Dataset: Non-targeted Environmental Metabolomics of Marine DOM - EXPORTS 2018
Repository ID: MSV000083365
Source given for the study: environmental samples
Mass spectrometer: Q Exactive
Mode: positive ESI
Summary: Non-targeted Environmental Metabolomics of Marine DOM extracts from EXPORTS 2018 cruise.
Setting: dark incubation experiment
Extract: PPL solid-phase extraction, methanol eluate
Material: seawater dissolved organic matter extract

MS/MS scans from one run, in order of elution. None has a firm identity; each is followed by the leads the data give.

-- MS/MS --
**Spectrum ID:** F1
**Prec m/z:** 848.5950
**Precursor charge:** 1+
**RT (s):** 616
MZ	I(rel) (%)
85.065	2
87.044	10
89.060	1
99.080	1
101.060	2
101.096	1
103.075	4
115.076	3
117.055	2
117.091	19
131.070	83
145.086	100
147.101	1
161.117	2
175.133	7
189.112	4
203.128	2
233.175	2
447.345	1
Small ions: 145.086 C7H13O3+, 131.070 C6H11O3+, 117.091 C6H13O2+, 87.044 C4H7O2+.

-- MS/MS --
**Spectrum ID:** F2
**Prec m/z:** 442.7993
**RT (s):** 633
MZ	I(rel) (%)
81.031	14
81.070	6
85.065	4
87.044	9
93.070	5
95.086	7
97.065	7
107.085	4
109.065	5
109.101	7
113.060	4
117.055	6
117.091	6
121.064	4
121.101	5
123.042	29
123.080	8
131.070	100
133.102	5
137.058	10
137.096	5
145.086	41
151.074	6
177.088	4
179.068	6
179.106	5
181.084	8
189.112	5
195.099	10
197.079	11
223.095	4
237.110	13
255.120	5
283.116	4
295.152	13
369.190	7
Small ions: 145.086 C7H13O3+, 131.070 C6H11O3+, 123.080 C8H11O+, 117.091 C6H13O2+, 117.055 C5H9O3+, 109.101 C8H13+, 109.065 C7H9O+, 97.065 C6H9O+, 95.086 C7H11+, 93.070 C7H9+, 87.044 C4H7O2+, 81.070 C6H9+.

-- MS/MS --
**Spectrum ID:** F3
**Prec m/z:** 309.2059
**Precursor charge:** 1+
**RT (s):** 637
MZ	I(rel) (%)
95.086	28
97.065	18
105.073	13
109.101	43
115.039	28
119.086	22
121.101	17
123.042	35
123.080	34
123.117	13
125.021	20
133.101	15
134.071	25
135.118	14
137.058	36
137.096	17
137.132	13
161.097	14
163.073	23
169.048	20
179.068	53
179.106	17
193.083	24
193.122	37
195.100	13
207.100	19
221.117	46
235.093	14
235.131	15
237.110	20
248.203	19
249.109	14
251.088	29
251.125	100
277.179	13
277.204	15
The ion is C18H29O4+. A better scan would help confirm this.
